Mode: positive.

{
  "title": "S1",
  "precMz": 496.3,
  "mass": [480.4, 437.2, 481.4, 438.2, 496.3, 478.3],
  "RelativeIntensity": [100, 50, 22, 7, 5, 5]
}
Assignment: Composition C24H51NO7P+; not identified further. Observed at 400 s.

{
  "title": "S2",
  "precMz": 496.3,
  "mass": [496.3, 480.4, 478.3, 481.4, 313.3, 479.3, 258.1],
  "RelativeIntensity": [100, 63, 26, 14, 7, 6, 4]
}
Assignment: Composition C24H51NO7P+; not identified further. Observed at 411 s.

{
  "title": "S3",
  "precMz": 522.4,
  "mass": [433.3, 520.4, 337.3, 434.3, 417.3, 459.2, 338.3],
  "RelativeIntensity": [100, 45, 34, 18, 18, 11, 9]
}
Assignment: Ion formula probably C26H53NO7P+. This scan alone may not settle the call. Observed at 415 s.

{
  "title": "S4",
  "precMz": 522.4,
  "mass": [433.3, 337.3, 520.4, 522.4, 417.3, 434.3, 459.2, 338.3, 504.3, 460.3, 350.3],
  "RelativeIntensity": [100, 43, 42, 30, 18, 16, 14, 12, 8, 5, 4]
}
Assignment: Ion formula probably C26H53NO7P+. This scan alone may not settle the call. Observed at 417 s.

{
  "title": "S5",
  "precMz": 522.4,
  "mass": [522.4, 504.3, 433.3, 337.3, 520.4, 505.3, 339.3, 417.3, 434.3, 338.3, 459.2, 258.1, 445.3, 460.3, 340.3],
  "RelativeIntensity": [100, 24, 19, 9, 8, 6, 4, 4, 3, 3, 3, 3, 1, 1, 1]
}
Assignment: Ion formula probably C26H53NO7P+. This scan alone may not settle the call. Confidence 0.69. Observed at 420 s.

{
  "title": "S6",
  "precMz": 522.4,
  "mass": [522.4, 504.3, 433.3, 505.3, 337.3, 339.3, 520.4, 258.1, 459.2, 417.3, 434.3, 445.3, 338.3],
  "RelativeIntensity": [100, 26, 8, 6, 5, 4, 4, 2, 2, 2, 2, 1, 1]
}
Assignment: Ion formula probably C26H53NO7P+. Confidence 0.88. Observed at 422 s.

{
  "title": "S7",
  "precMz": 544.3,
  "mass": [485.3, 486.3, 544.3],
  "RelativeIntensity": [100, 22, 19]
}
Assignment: A weak lead: LPC 18:1, C26H52NO7P, [M+Na]+. Confidence 0.56. Observed at 423 s.

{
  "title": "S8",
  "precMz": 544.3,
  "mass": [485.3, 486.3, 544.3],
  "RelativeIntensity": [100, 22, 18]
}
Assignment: A weak lead: LPC 18:1, C26H52NO7P, [M+Na]+. Confidence 0.57. Observed at 425 s.

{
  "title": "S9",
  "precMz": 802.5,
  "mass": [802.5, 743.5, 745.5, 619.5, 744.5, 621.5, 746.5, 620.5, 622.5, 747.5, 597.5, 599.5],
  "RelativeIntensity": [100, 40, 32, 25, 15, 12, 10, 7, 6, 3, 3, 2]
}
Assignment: Composition C44H78NNaO8P+; not identified further. Confidence 0.94. Observed at 466 s.

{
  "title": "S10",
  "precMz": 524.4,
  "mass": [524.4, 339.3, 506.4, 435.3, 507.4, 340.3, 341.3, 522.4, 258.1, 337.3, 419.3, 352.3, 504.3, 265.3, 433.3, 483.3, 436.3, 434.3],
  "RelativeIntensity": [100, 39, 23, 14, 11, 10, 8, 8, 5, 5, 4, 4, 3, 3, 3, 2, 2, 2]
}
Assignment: Ion formula probably C26H55NO7P+. Confidence 0.68. Observed at 470 s.

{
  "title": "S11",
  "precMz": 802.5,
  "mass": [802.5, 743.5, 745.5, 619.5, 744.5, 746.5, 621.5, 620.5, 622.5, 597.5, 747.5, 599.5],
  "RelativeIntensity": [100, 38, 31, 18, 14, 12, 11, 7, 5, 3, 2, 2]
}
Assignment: Composition C44H78NNaO8P+; not identified further. Class: Glycerophospholipids. Confidence 0.94. Observed at 471 s.

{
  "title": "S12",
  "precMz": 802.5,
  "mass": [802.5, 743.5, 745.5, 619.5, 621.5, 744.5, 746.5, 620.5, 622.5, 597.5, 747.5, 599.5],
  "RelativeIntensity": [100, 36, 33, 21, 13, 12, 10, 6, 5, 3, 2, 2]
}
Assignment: Composition C44H78NNaO8P+; not identified further. Confidence 0.94. Observed at 472 s.

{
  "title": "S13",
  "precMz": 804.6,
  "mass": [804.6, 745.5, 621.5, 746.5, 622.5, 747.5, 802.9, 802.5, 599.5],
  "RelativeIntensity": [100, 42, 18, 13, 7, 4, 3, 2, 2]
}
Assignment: A weak lead: PC 36:4, C44H80NO8P, [M+Na]+. Confidence 0.54. Observed at 671 s.

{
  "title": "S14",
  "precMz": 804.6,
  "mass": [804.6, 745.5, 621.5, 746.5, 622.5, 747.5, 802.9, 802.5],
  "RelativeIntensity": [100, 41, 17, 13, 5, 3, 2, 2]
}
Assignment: A weak lead: PC 36:4, C44H80NO8P, [M+Na]+. Confidence 0.54. Observed at 674 s.

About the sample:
Species: Fungus (unidentified, possibly Aspergillus)
Sample: setting: brine lake
